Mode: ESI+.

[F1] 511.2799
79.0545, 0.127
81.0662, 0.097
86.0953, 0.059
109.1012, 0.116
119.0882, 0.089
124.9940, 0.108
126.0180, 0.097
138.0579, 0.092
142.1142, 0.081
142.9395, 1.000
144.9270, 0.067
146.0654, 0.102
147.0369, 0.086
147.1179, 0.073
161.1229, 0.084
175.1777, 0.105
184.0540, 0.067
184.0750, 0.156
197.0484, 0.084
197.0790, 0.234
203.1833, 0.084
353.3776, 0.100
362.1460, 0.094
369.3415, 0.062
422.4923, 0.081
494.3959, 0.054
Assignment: Low-mass fragments fit 147.1179 C11H15+, 86.0953 C5H12N+, 79.0545 C6H7+. Formula: undetermined. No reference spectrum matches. Observed at 5.8 min.

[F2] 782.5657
86.0894, 0.020
95.0869, 0.027
123.1161, 0.031
124.9989, 0.029
146.9831, 0.327
147.9888, 0.030
164.9955, 0.059
165.1722, 0.028
184.0739, 1.000
185.0715, 0.036
441.2382, 0.031
466.3572, 0.020
467.2497, 0.030
524.4976, 0.125
525.5029, 0.026
575.5044, 0.046
577.5181, 0.072
597.4849, 0.034
598.4883, 0.031
599.4958, 0.061
600.5042, 0.069
721.4744, 0.056
722.4807, 0.030
723.4940, 0.076 = C39H73NaO8P+ (C3H9N lost)
724.5015, 0.028
725.5018, 0.030
780.5504, 0.050
782.5647, 0.130 = C42H82NNaO8P+ precursor
Assignment: Tentative composition C42H82NNaO8P+. Observed at 5.9 min.

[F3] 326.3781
169.1215, 0.040
184.2104, 0.086
186.2223, 0.473 = C12H28N+
187.2297, 0.083
188.2364, 0.069
202.1278, 0.025
268.1360, 0.037
280.3035, 0.033
326.3772, 1.000 = C22H48N+ precursor
Assignment: [M]+ of C22H48N; a weak lead is Didecyl-dimethylammonium, CCCCCCCCCC[N+](C)(C)CCCCCCCCCC or something close to it. Class: Organonitrogen compounds. This scan alone may not settle the call. Observed at 5.9 min.
Candidates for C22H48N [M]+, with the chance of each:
- Didecyl-dimethylammonium, CCCCCCCCCC[N+](C)(C)CCCCCCCCCC (63%)
- other (37%)

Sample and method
Organism: Mus musculus
MS platform: impact
Material: feces
Genotype: ApoE knockout
Dataset: ApoE-Knockout Mice Hypoxia Antibiotics
Accession: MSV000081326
